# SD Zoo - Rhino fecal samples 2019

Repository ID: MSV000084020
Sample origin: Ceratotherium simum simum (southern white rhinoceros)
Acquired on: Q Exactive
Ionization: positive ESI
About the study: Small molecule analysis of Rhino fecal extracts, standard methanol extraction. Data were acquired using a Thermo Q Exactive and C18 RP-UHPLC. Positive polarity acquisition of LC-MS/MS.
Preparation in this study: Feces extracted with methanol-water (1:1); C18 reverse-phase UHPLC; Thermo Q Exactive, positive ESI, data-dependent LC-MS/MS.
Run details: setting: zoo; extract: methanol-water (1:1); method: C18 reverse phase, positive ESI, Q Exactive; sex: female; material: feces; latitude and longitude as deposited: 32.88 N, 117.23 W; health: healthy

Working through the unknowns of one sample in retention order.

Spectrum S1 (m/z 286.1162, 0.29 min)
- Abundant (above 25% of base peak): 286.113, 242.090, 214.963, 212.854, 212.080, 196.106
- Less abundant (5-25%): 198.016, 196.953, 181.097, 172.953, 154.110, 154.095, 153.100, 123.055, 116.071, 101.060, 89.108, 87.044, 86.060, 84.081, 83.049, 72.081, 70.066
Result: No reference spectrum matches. No formula scored well. Fragments with one fitting formula: 123.055 C6H7N2O+, 116.071 C5H10NO2+, 101.060 C5H9O2+, 89.108 C4H13N2+, 87.044 C4H7O2+, 86.060 C4H8NO+, 84.081 C5H10N+, 83.049 C5H7O+, 72.081 C4H10N+.

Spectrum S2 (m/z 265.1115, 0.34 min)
- Abundant (above 25% of base peak): 193.097, 144.048 [C6H10NOS+ loss of C6H7N3], 122.071 [C6H8N3+ loss of C6H9NOS]
- Less abundant (5-25%): 248.113, 247.128, 246.134, 229.118, 211.107, 210.124, 200.128, 194.100, 177.006, 167.118 [C9H15N2O+ loss of C3H2N2S], 166.073, 150.092 [C9H12NO+ loss of C3H5N3S], 141.066, 116.071, 115.087 [C5H11N2O+ loss of C7H6N2S], 101.060, 98.976, 98.060 [C5H8NO+ loss of C7H9N3S], 84.081 [C5H10N+ loss of C7H7N3OS], 72.081 [C4H10N+ loss of C8H7N3OS], 70.065 [C4H8N+ loss of C8H9N3OS]
- Low abundance (below 5%): 230.122, 228.123, 218.102, 186.076, 174.077, 158.997, 150.078, 144.981, 130.086, 127.086 [C6H11N2O+ loss of C6H6N2S], 102.055, 69.034
Result: Tentative composition C12H17N4OS+. Class: Diazines. (p = 0.88)

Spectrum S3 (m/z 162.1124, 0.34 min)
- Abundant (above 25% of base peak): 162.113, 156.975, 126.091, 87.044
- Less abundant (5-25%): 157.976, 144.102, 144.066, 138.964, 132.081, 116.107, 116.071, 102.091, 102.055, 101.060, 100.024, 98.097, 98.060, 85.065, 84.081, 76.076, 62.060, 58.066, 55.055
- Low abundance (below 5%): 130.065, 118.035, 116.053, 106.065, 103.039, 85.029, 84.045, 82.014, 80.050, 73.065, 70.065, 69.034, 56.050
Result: Ion formula C7H16NO3+; adduct and structure open.

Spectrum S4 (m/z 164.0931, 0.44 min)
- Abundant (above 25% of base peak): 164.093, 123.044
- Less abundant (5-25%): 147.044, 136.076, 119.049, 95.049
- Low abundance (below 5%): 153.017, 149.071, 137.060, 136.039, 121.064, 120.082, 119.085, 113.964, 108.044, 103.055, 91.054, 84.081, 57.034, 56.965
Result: Tentative composition C7H10N5+.

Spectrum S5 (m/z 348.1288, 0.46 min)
- Abundant (above 25% of base peak): 348.126 [precursor], 224.095, 223.087, 168.066 [C8H10NO3+ loss of C6H12O6], 130.086 [C6H12NO2+]
- Less abundant (5-25%): 326.096, 306.118 [C12H20NO8+ loss of C2H2O], 293.152, 288.108 [C12H18NO7+ loss of C2H4O2], 228.087 [C10H14NO5+ loss of C4H8O4], 220.035, 210.076 [C10H12NO4+ loss of C4H10O5], 204.087 [C8H14NO5+ loss of C6H8O4], 187.144, 186.112 [C9H16NO3+ loss of C5H6O6], 186.076 [C8H12NO4+ loss of C6H10O5], 180.944, 176.071 [C10H10NO2+ loss of C4H12O7], 173.128, 169.050 [C8H9O4+ loss of C6H13NO5], 151.039 [C8H7O3+ loss of C6H15NO6], 150.055 [C8H8NO2+ loss of C6H14O7], 138.055 [C7H8NO2+], 136.062, 126.055 [C6H8NO2+], 124.076 [C7H10NO+], 122.060 [C7H8NO+], 118.086 [C5H12NO2+], 116.071 [C5H10NO2+], 109.028 [C6H5O2+], 100.039 [C4H6NO2+], 98.060 [C5H8NO+], 86.096 [C5H12N+], 84.081 [C5H10N+], 81.033 [C5H5O+], 80.049 [C5H6N+]
Result: Tentative composition C14H22NO9+. (p = 0.53).
Ranked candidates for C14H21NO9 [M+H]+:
- CC(=O)OCC1OC(OC(C)=O)C(N)C(OC(C)=O)C1OC(C)=O: 0.14
- CC(=O)NC1C(O)OC(C(COC(C)=O)OC(C)=O)C1OC(C)=O: 0.05
- CC(=O)NC1C(OC(C)=O)OC(COC(C)=O)C(OC(C)=O)C1O: 0.03
- something else: 0.78

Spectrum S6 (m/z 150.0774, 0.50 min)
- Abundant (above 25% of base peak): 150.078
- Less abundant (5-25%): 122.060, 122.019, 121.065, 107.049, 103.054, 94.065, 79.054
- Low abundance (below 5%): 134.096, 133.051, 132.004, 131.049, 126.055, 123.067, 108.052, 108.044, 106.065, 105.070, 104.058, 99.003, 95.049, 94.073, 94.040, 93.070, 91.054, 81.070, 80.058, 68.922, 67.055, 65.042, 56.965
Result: Tentative composition C6H8N5+.

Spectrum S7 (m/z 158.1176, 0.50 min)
- Abundant (above 25% of base peak): 158.118 [precursor], 112.112 [C7H14N+ loss of CH2O2], 102.055 [C4H8NO2+ loss of C4H8], 98.096 [C6H12N+ loss of C2H4O2]
- Less abundant (5-25%): 146.962, 140.070, 135.945, 128.951, 125.002, 116.071 [C5H10NO2+ loss of C3H6], 112.076 [C6H10NO+ loss of C2H6O], 106.992, 98.060 [C5H8NO+ loss of C3H8O], 97.008, 90.948, 90.055 [C3H8NO2+ loss of C5H8], 84.081 [C5H10N+ loss of C3H6O2], 74.060 [C3H8NO+ loss of C5H8O], 70.066 [C4H8N+ loss of C4H8O2], 69.070 [C5H9+ loss of C3H7NO2], 56.050 [C3H6N+ loss of C5H10O2], 55.935
- Low abundance (below 5%): 153.956, 141.970, 125.961, 113.107, 113.071, 101.096 [C6H13O+ loss of C2H3NO], 99.100, 88.968, 88.076 [C4H10NO+ loss of C4H6O], 87.044 [C4H7O2+ loss of C4H9N], 86.097 [C5H12N+ loss of C3H4O2], 86.060 [C4H8NO+ loss of C4H8O], 72.937, 58.066 [C3H8N+ loss of C5H8O2]
Result: C8H16NO2+; most likely C8H15NO2 as [M+H]+. No structure assigned. (p = 0.76)

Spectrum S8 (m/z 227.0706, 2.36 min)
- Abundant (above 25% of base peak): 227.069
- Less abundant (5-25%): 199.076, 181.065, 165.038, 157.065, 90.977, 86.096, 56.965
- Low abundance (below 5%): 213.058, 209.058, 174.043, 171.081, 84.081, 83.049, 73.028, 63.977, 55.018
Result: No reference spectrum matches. No formula scored well. Precursor loses CO to 199.076, CH2O2 to 181.065. Fragments with one fitting formula: 86.096 C5H12N+, 84.081 C5H10N+, 73.028 C3H5O2+, 55.018 C3H3O+. Commonly read as 86.096 (leucine or isoleucine immonium), 84.081 (lysine or pipecolate immonium), though other structures fit.

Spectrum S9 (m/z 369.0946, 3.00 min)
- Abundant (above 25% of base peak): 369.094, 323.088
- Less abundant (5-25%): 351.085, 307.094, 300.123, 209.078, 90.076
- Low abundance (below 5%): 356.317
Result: C18H18NaO7+; most likely C18H18O7 as [M+Na]+. No structure assigned.

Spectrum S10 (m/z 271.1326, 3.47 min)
- Abundant (above 25% of base peak): 271.133 [precursor], 177.091 [C11H13O2+ loss of C6H6O], 163.076 [C10H11O2+ loss of C7H8O], 161.096 [C11H13O+ loss of C6H6O2], 147.080 [C10H11O+ loss of C7H8O2], 123.044 [C7H7O2+ loss of C10H12O], 107.049 [C7H7O+ loss of C10H12O2]
- Less abundant (5-25%): 252.159, 236.782, 224.160, 194.838, 189.990, 133.065 [C9H9O+ loss of C8H10O2], 125.060 [C7H9O2+ loss of C10H10O], 111.044 [C6H7O2+ loss of C11H12O]
Result: C17H19O3+; most likely C17H18O3 as [M+H]+. No structure assigned. (p = 0.81)

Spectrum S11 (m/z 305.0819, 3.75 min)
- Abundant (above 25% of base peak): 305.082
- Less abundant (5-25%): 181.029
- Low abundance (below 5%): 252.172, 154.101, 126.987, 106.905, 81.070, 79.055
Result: Tentative composition C14H18NaO4S+. Another ion of the same compound would help confirm this.

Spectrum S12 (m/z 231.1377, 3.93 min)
- Abundant (above 25% of base peak): 231.138 [precursor]
- Less abundant (5-25%): 203.144 [C14H19O+ loss of CO], 202.932, 185.132 [C14H17+ loss of CH2O2], 175.113 [C12H15O+ loss of C3H4O], 145.102 [C11H13+ loss of C4H6O2], 143.086 [C11H11+ loss of C4H8O2], 90.877, 81.070 [C6H9+ loss of C9H10O2], 71.953
Result: C15H19O2+; most likely C15H18O2 as [M+H]+. No structure assigned. (p = 0.88)

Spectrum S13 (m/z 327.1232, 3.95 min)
- Abundant (above 25% of base peak): 295.096 [C18H15O4+ loss of CH4O], 291.197, 267.101 [C17H15O3+ loss of C2H4O2], 253.086 [C16H13O3+ loss of C3H6O2]
- Less abundant (5-25%): 327.123 [precursor], 309.206, 296.102, 273.185, 268.103, 249.090, 238.740, 225.091 [C15H13O2+ loss of C4H6O3], 221.154, 221.096 [C16H13O+ loss of C3H6O4], 147.080 [C10H11O+ loss of C9H8O4], 123.081 [C8H11O+], 121.101 [C9H13+], 107.085 [C8H11+], 97.101 [C7H13+], 95.086 [C7H11+], 95.049 [C6H7O+], 93.070 [C7H9+], 81.070 [C6H9+], 68.975, 67.055 [C5H7+], 62.064
Result: C19H19O5+; most likely C19H18O5 as [M+H]+. No structure assigned. (p = 0.79)

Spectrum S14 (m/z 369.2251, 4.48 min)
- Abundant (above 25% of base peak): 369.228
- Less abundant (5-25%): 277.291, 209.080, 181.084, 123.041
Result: Tentative composition C18H34NaO6+.

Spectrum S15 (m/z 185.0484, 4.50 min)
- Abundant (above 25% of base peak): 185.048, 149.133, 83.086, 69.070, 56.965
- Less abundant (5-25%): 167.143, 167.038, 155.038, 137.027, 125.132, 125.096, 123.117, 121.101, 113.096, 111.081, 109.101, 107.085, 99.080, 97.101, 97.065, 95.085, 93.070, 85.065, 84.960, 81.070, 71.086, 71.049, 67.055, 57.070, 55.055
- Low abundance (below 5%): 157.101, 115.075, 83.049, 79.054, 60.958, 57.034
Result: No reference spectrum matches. No formula scored well. Precursor loses H2O to 167.038, CH2O to 155.038. Fragments with one fitting formula: 97.065 C6H9O+, 93.070 C7H9+, 83.049 C5H7O+, 81.070 C6H9+, 79.054 C6H7+, 71.049 C4H7O+, 69.070 C5H9+, 67.055 C5H7+, 55.055 C4H7+.

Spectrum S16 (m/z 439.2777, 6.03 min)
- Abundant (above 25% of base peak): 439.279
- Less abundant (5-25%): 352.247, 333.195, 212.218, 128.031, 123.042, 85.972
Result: Tentative composition C21H40N2NaO6+. This scan alone may not settle the call.

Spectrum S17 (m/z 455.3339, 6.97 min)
- Abundant (above 25% of base peak): 455.335 [precursor], 115.037 [C3H8NaO3+]
- Low abundance (below 5%): 412.781, 159.997, 53.012
Result: Tentative composition C24H48NaO6+. (p = 0.79)

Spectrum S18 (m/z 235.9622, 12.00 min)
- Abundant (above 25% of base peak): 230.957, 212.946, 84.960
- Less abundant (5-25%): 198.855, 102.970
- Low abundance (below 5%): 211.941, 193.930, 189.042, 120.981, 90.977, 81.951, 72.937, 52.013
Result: Likely inorganic or metal-containing ion. (p = 0.80)
